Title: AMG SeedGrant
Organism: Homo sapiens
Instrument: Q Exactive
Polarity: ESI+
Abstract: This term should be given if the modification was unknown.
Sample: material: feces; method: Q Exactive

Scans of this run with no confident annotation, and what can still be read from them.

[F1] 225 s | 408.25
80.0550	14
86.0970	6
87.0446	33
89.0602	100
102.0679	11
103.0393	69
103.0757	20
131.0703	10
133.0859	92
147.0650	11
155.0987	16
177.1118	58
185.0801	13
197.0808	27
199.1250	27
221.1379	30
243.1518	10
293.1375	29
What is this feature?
Fragments with one fitting formula: 133.0859 C6H13O3+, 131.0703 C6H11O3+, 103.0757 C5H11O2+, 103.0393 C4H7O3+, 89.0602 C4H9O2+, 87.0446 C4H7O2+, 86.0970 C5H12N+. Possible markers: 133.0859 (polyethylene glycol unit), 89.0602 (polyethylene glycol unit).

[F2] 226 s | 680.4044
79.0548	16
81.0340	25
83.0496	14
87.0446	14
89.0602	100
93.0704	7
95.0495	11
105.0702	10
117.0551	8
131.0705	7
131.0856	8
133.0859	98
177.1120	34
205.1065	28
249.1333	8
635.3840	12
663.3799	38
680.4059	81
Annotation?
Fragments with one fitting formula: 133.0859 C6H13O3+, 131.0856 C10H11+, 131.0705 C6H11O3+, 117.0551 C5H9O3+, 105.0702 C8H9+, 95.0495 C6H7O+, 93.0704 C7H9+, 89.0602 C4H9O2+, 87.0446 C4H7O2+, 83.0496 C5H7O+, 81.0340 C5H5O+, 79.0548 C6H7+. Possible markers: 133.0859 (polyethylene glycol unit), 89.0602 (polyethylene glycol unit).

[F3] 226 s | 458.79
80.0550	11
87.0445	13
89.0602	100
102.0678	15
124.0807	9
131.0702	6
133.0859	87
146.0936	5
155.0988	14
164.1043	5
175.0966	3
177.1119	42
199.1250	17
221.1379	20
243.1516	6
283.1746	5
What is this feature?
Fragments with one fitting formula: 133.0859 C6H13O3+, 131.0702 C6H11O3+, 89.0602 C4H9O2+, 87.0445 C4H7O2+. Possible markers: 133.0859 (polyethylene glycol unit), 89.0602 (polyethylene glycol unit).

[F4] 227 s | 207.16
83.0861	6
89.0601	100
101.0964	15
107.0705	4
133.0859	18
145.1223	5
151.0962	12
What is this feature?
Fragments with one fitting formula: 133.0859 C6H13O3+, 101.0964 C6H13O+, 89.0601 C4H9O2+. Possible markers: 133.0859 (polyethylene glycol unit), 89.0601 (polyethylene glycol unit).

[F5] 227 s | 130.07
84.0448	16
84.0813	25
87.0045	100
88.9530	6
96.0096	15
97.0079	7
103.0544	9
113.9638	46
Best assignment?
Fragments with one fitting formula: 84.0813 C5H10N+. Possible markers: 84.0813 (lysine or pipecolate immonium).

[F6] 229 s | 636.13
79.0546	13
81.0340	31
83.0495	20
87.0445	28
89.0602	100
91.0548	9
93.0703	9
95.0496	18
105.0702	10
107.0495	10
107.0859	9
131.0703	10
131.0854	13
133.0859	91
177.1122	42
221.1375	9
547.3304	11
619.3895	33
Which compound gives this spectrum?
Fragments with one fitting formula: 133.0859 C6H13O3+, 131.0854 C10H11+, 131.0703 C6H11O3+, 107.0859 C8H11+, 107.0495 C7H7O+, 105.0702 C8H9+, 95.0496 C6H7O+, 93.0703 C7H9+, 91.0548 C7H7+, 89.0602 C4H9O2+, 87.0445 C4H7O2+, 83.0495 C5H7O+, 81.0340 C5H5O+, 79.0546 C6H7+. Possible markers: 133.0859 (polyethylene glycol unit), 89.0602 (polyethylene glycol unit).

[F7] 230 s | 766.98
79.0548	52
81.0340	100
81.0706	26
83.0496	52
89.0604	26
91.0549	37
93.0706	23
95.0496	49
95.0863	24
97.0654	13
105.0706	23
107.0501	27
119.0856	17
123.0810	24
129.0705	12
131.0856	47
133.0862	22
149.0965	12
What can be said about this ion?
Fragments with one fitting formula: 149.0965 C10H13O+, 133.0862 C6H13O3+, 131.0856 C10H11+, 129.0705 C10H9+, 123.0810 C8H11O+, 119.0856 C9H11+, 105.0706 C8H9+, 97.0654 C6H9O+, 95.0863 C7H11+, 95.0496 C6H7O+, 93.0706 C7H9+, 91.0549 C7H7+, 89.0604 C4H9O2+, 83.0496 C5H7O+, 81.0706 C6H9+, 81.0340 C5H5O+, 79.0548 C6H7+. Possible markers: 133.0862 (polyethylene glycol unit), 91.0549 (benzyl or tropylium), 89.0604 (polyethylene glycol unit).

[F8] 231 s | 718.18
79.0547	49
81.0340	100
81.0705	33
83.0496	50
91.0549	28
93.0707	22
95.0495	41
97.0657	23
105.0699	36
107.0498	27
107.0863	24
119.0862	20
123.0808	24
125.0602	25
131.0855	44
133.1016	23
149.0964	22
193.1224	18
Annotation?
Fragments with one fitting formula: 149.0964 C10H13O+, 133.1016 C10H13+, 131.0855 C10H11+, 125.0602 C7H9O2+, 123.0808 C8H11O+, 119.0862 C9H11+, 107.0863 C8H11+, 107.0498 C7H7O+, 105.0699 C8H9+, 95.0495 C6H7O+, 91.0549 C7H7+, 83.0496 C5H7O+, 81.0705 C6H9+, 81.0340 C5H5O+, 79.0547 C6H7+. Possible markers: 91.0549 (benzyl or tropylium).

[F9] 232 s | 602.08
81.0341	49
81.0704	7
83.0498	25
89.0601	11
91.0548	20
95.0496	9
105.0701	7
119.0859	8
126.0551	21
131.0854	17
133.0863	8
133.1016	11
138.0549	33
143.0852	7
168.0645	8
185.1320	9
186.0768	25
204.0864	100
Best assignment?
Fragments with one fitting formula: 143.0852 C11H11+, 138.0549 C7H8NO2+, 133.1016 C10H13+, 133.0863 C6H13O3+, 131.0854 C10H11+, 126.0551 C6H8NO2+, 119.0859 C9H11+, 105.0701 C8H9+, 95.0496 C6H7O+, 91.0548 C7H7+, 89.0601 C4H9O2+, 83.0498 C5H7O+, 81.0704 C6H9+, 81.0341 C5H5O+. Possible markers: 91.0548 (benzyl or tropylium).

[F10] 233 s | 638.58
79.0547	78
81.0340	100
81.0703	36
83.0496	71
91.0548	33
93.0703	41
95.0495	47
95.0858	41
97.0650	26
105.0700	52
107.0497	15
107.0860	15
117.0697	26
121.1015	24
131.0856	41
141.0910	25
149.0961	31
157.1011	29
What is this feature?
Fragments with one fitting formula: 157.1011 C12H13+, 149.0961 C10H13O+, 141.0910 C8H13O2+, 131.0856 C10H11+, 121.1015 C9H13+, 117.0697 C9H9+, 107.0860 C8H11+, 107.0497 C7H7O+, 105.0700 C8H9+, 97.0650 C6H9O+, 95.0858 C7H11+, 95.0495 C6H7O+, 93.0703 C7H9+, 91.0548 C7H7+, 83.0496 C5H7O+, 81.0703 C6H9+, 81.0340 C5H5O+, 79.0547 C6H7+. Possible markers: 91.0548 (benzyl or tropylium).

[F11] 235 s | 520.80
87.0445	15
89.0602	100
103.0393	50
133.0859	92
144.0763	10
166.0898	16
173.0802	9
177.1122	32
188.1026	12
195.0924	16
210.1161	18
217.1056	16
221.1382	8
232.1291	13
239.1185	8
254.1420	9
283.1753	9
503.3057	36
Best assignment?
Fragments with one fitting formula: 144.0763 C5H10N3O2+, 133.0859 C6H13O3+, 103.0393 C4H7O3+, 89.0602 C4H9O2+, 87.0445 C4H7O2+. Possible markers: 133.0859 (polyethylene glycol unit), 89.0602 (polyethylene glycol unit).

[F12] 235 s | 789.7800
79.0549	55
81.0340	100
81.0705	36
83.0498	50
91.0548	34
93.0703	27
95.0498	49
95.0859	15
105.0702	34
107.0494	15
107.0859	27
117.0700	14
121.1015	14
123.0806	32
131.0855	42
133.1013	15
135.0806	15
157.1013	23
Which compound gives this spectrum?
Fragments with one fitting formula: 157.1013 C12H13+, 135.0806 C9H11O+, 133.1013 C10H13+, 131.0855 C10H11+, 123.0806 C8H11O+, 121.1015 C9H13+, 117.0700 C9H9+, 107.0859 C8H11+, 107.0494 C7H7O+, 105.0702 C8H9+, 95.0859 C7H11+, 95.0498 C6H7O+, 93.0703 C7H9+, 91.0548 C7H7+, 83.0498 C5H7O+, 81.0705 C6H9+, 81.0340 C5H5O+, 79.0549 C6H7+. Possible markers: 91.0548 (benzyl or tropylium).

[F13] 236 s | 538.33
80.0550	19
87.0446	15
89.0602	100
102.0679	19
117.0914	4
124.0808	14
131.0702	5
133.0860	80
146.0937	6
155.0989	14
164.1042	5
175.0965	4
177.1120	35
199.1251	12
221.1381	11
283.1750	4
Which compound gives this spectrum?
Fragments with one fitting formula: 133.0860 C6H13O3+, 89.0602 C4H9O2+, 87.0446 C4H7O2+. Possible markers: 133.0860 (polyethylene glycol unit), 89.0602 (polyethylene glycol unit).

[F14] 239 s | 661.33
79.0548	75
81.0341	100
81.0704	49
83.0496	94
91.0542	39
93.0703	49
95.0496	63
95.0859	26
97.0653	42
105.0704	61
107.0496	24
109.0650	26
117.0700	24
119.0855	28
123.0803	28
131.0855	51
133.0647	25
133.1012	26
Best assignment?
Fragments with one fitting formula: 133.1012 C10H13+, 131.0855 C10H11+, 123.0803 C8H11O+, 119.0855 C9H11+, 117.0700 C9H9+, 109.0650 C7H9O+, 107.0496 C7H7O+, 105.0704 C8H9+, 97.0653 C6H9O+, 95.0859 C7H11+, 95.0496 C6H7O+, 93.0703 C7H9+, 91.0542 C7H7+, 83.0496 C5H7O+, 81.0704 C6H9+, 81.0341 C5H5O+, 79.0548 C6H7+. Possible markers: 91.0542 (benzyl or tropylium).

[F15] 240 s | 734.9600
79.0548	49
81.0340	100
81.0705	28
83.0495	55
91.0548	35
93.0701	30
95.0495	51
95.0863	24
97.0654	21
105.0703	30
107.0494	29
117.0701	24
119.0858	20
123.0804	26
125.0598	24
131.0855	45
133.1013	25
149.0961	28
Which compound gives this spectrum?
Fragments with one fitting formula: 149.0961 C10H13O+, 133.1013 C10H13+, 131.0855 C10H11+, 125.0598 C7H9O2+, 123.0804 C8H11O+, 119.0858 C9H11+, 117.0701 C9H9+, 107.0494 C7H7O+, 105.0703 C8H9+, 97.0654 C6H9O+, 95.0863 C7H11+, 95.0495 C6H7O+, 93.0701 C7H9+, 91.0548 C7H7+, 83.0495 C5H7O+, 81.0705 C6H9+, 81.0340 C5H5O+, 79.0548 C6H7+. Possible markers: 91.0548 (benzyl or tropylium).

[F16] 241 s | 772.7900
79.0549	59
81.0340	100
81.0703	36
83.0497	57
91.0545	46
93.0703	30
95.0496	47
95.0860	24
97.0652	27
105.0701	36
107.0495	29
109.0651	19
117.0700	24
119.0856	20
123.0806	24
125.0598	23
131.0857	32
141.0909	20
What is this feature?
Fragments with one fitting formula: 141.0909 C8H13O2+, 131.0857 C10H11+, 125.0598 C7H9O2+, 123.0806 C8H11O+, 119.0856 C9H11+, 117.0700 C9H9+, 109.0651 C7H9O+, 107.0495 C7H7O+, 105.0701 C8H9+, 97.0652 C6H9O+, 95.0860 C7H11+, 95.0496 C6H7O+, 93.0703 C7H9+, 91.0545 C7H7+, 83.0497 C5H7O+, 81.0703 C6H9+, 81.0340 C5H5O+, 79.0549 C6H7+. Possible markers: 91.0545 (benzyl or tropylium).

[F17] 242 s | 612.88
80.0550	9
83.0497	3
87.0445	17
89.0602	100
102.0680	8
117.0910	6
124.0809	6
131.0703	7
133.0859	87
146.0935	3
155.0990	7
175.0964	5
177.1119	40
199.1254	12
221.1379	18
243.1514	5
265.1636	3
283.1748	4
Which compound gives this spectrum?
Fragments with one fitting formula: 133.0859 C6H13O3+, 131.0703 C6H11O3+, 117.0910 C6H13O2+, 89.0602 C4H9O2+, 87.0445 C4H7O2+. Possible markers: 133.0859 (polyethylene glycol unit), 89.0602 (polyethylene glycol unit).

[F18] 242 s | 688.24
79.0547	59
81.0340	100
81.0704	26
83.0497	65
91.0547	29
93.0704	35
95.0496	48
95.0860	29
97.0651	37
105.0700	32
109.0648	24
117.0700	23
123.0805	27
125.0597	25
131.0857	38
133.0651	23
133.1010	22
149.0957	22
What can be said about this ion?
Fragments with one fitting formula: 133.1010 C10H13+, 131.0857 C10H11+, 125.0597 C7H9O2+, 123.0805 C8H11O+, 117.0700 C9H9+, 109.0648 C7H9O+, 105.0700 C8H9+, 97.0651 C6H9O+, 95.0860 C7H11+, 95.0496 C6H7O+, 93.0704 C7H9+, 91.0547 C7H7+, 83.0497 C5H7O+, 81.0704 C6H9+, 81.0340 C5H5O+, 79.0547 C6H7+. Possible markers: 91.0547 (benzyl or tropylium).

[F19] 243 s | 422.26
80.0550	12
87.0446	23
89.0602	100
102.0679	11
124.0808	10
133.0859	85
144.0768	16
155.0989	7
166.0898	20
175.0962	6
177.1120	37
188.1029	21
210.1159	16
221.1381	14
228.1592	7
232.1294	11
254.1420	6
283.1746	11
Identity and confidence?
Fragments with one fitting formula: 144.0768 C5H10N3O2+, 133.0859 C6H13O3+, 89.0602 C4H9O2+, 87.0446 C4H7O2+. Possible markers: 133.0859 (polyethylene glycol unit), 89.0602 (polyethylene glycol unit).

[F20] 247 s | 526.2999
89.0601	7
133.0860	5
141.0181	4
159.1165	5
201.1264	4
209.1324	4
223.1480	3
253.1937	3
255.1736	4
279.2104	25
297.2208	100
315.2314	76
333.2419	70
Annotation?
Fragments with one fitting formula: 159.1165 C12H15+, 133.0860 C6H13O3+, 89.0601 C4H9O2+.

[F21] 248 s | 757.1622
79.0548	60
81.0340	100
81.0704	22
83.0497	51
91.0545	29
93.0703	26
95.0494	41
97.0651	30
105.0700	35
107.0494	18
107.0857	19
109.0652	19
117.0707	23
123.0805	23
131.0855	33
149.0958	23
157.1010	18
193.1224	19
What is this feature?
Fragments with one fitting formula: 157.1010 C12H13+, 131.0855 C10H11+, 123.0805 C8H11O+, 109.0652 C7H9O+, 107.0857 C8H11+, 107.0494 C7H7O+, 105.0700 C8H9+, 97.0651 C6H9O+, 95.0494 C6H7O+, 93.0703 C7H9+, 91.0545 C7H7+, 83.0497 C5H7O+, 81.0704 C6H9+, 81.0340 C5H5O+, 79.0548 C6H7+. Possible markers: 91.0545 (benzyl or tropylium).

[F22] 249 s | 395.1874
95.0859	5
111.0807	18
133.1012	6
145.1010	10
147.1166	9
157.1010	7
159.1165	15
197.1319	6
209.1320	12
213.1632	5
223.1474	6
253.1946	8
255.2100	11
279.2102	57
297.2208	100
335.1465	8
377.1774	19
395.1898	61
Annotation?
Fragments with one fitting formula: 159.1165 C12H15+, 157.1010 C12H13+, 147.1166 C11H15+, 145.1010 C11H13+, 133.1012 C10H13+, 111.0807 C7H11O+, 95.0859 C7H11+.

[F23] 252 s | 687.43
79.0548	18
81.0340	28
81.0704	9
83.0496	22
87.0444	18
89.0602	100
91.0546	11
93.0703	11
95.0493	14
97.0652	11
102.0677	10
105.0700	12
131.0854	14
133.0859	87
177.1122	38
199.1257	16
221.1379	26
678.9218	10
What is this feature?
Fragments with one fitting formula: 133.0859 C6H13O3+, 131.0854 C10H11+, 105.0700 C8H9+, 97.0652 C6H9O+, 95.0493 C6H7O+, 93.0703 C7H9+, 91.0546 C7H7+, 89.0602 C4H9O2+, 87.0444 C4H7O2+, 83.0496 C5H7O+, 81.0704 C6H9+, 81.0340 C5H5O+, 79.0548 C6H7+. Possible markers: 133.0859 (polyethylene glycol unit), 89.0602 (polyethylene glycol unit).

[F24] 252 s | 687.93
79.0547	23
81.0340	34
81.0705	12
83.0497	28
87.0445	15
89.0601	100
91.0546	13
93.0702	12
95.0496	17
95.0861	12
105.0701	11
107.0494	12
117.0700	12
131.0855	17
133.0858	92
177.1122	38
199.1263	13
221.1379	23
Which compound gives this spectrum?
Fragments with one fitting formula: 133.0858 C6H13O3+, 131.0855 C10H11+, 117.0700 C9H9+, 107.0494 C7H7O+, 105.0701 C8H9+, 95.0861 C7H11+, 95.0496 C6H7O+, 93.0702 C7H9+, 91.0546 C7H7+, 89.0601 C4H9O2+, 87.0445 C4H7O2+, 83.0497 C5H7O+, 81.0705 C6H9+, 81.0340 C5H5O+, 79.0547 C6H7+. Possible markers: 133.0858 (polyethylene glycol unit), 89.0601 (polyethylene glycol unit).

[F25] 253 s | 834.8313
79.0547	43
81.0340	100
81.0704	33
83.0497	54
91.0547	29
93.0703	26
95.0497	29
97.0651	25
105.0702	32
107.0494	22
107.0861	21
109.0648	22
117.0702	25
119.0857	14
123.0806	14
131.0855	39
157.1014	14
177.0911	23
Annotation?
Fragments with one fitting formula: 157.1014 C12H13+, 131.0855 C10H11+, 123.0806 C8H11O+, 119.0857 C9H11+, 117.0702 C9H9+, 109.0648 C7H9O+, 107.0861 C8H11+, 107.0494 C7H7O+, 105.0702 C8H9+, 97.0651 C6H9O+, 95.0497 C6H7O+, 93.0703 C7H9+, 91.0547 C7H7+, 83.0497 C5H7O+, 81.0704 C6H9+, 81.0340 C5H5O+, 79.0547 C6H7+. Possible markers: 91.0547 (benzyl or tropylium).
